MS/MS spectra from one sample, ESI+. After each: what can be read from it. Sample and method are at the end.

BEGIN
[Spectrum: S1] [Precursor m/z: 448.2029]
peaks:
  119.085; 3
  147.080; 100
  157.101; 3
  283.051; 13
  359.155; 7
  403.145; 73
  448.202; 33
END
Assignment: Precursor loses C2H7N to 403.145. Candidate ion formulas, none certain: C28H31ClNO2+ (score 0.34, explains 100%).

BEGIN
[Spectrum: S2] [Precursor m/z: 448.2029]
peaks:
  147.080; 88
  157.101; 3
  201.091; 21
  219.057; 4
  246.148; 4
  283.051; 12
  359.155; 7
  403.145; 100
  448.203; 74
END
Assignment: Precursor loses C2H7N to 403.145. Candidate ion formulas, none certain: C28H31ClNO2+ (score 0.08, explains 100%).

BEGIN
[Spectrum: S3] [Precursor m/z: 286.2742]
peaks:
  60.045; 5 "C2H6NO+"
  240.269; 4 "C16H34N+ (loss of CH2O2)"
  256.264; 16 "C16H34NO+ (loss of CH2O)"
  268.264; 13 "C17H34NO+ (loss of H2O)"
  286.274; 100 "C17H36NO2+ precursor"
END
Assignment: Ion C17H36NO2+, likely [M+H]+ of C17H35NO2; structure open.
Candidates for C17H35NO2 [M+H]+, with the chance of each: 3-dehydro-15-methylhexadecasphinganine, CC(C)CCCCCCCCCCCC(=O)C(N)CO: 0.14; 2-amino-1-hydroxyheptadecan-3-one, CCCCCCCCCCCCCCC(=O)C(N)CO: 0.04; other: 0.82

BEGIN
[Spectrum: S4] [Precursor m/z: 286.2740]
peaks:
  60.045; 5 "C2H6NO+"
  240.269; 4 "C16H34N+ (loss of CH2O2)"
  256.263; 17 "C16H34NO+ (loss of CH2O)"
  268.263; 14 "C17H34NO+ (loss of H2O)"
  286.274; 100 "C17H36NO2+ precursor"
END
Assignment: Ion C17H36NO2+, likely [M+H]+ of C17H35NO2; structure open.
Candidates for C17H35NO2 [M+H]+, with the chance of each: 3-dehydro-15-methylhexadecasphinganine, CC(C)CCCCCCCCCCCC(=O)C(N)CO: 0.14; 2-amino-1-hydroxyheptadecan-3-one, CCCCCCCCCCCCCCC(=O)C(N)CO: 0.04; other: 0.82

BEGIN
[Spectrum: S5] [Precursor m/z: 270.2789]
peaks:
  56.050; 15 "C3H6N+"
  70.065; 3 "C4H8N+"
  95.086; 2 "C7H11+"
  252.269; 3 "C17H34N+ (loss of H2O)"
  270.279; 100 "C17H36NO+ precursor"
END
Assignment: Ion C17H36NO+, likely [M+H]+ of C17H35NO; structure open.
Candidates for C17H35NO [M+H]+, with the chance of each: 2-[dodecyl(prop-2-enyl)amino]ethanol, C=CCN(CCO)CCCCCCCCCCCC: 0.33; N-heptadecylidenehydroxylamine, CCCCCCCCCCCCCCCCC=NO: 0.03; other: 0.64

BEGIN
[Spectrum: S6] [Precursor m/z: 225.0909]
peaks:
  105.033; 19 "C7H5O+"
  165.070; 27 "C13H9+ (loss of C2H4O2)"
  197.096; 100 "C14H13O+ (loss of CO)"
  225.091; 47 "C15H13O2+ precursor"
END
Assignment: [M+H-H2O]+ of C15H14O3; best candidate, uncertain: methyl 2-hydroxy-2,2-diphenylacetate, COC(=O)C(O)(c1ccccc1)c1ccccc1.
Candidates for C15H14O3 [M+H-H2O]+, with the chance of each: methyl 2-hydroxy-2,2-diphenylacetate, COC(=O)C(O)(c1ccccc1)c1ccccc1: 0.69; other: 0.31

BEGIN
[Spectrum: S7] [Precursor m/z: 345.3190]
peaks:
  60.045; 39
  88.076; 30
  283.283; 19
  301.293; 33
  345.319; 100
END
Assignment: Composition C20H42NO3+; not identified further. The selected precursor is its M+1 isotope peak.

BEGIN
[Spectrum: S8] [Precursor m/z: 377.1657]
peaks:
  55.018; 4
  115.054; 11
  133.065; 10
  157.101; 10
  193.101; 17
  203.062; 5
  219.057; 7 "C12H12O2P+"
  257.072; 100 "C15H14O2P+"
  359.155; 12
  377.166; 100 "C24H26O2P+ precursor"
END
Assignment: Ion formula probably C24H26O2P+. Class: Benzene and substituted derivatives.

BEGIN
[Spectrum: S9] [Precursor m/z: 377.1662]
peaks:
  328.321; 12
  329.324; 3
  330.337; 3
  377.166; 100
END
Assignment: Ion formula probably C24H26O2P+. A better scan would help confirm this.

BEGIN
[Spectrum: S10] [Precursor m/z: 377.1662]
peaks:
  115.054; 11
  117.070; 4
  133.065; 10
  157.101; 10
  193.101; 18
  203.062; 5
  219.057; 8 "C12H12O2P+"
  257.073; 95 "C15H14O2P+"
  359.156; 13
  377.166; 100 "C24H26O2P+ precursor"
END
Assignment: Ion formula probably C24H26O2P+. Class: Benzene and substituted derivatives.

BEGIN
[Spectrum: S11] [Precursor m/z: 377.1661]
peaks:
  55.018; 5
  115.054; 11
  133.065; 10
  157.101; 10
  193.101; 16
  203.062; 5
  219.057; 7 "C12H12O2P+"
  257.073; 98 "C15H14O2P+"
  359.156; 13
  377.166; 100 "C24H26O2P+ precursor"
END
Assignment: Ion formula probably C24H26O2P+. Class: Benzene and substituted derivatives.

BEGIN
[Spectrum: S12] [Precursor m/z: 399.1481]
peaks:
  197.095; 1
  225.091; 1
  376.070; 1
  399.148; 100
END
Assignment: Ion formula probably C24H25NaO2P+. Another ion of the same compound would help confirm this.

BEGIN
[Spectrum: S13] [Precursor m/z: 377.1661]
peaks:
  55.018; 4
  115.054; 9
  117.070; 4
  133.065; 8
  157.101; 9
  193.101; 16
  219.057; 6 "C12H12O2P+"
  257.072; 86 "C15H14O2P+"
  359.156; 12
  377.166; 100 "C24H26O2P+ precursor"
END
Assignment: Ion formula probably C24H26O2P+. Class: Benzene and substituted derivatives.

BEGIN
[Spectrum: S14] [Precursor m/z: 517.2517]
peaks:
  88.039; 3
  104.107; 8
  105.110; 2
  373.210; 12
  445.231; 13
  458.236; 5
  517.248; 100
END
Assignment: Low-mass fragments fit 104.107 C5H14NO+, 88.039 C3H6NO2+.

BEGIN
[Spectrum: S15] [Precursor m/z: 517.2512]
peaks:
  88.039; 3 "C3H6NO2+"
  373.209; 11 "C19H30N2NaO4+"
  445.230; 12 "C22H34N2NaO6+ (loss of C3H4O2)"
  517.252; 100 "C25H38N2NaO8+ precursor"
END
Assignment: Ion formula probably C25H38N2NaO8+.
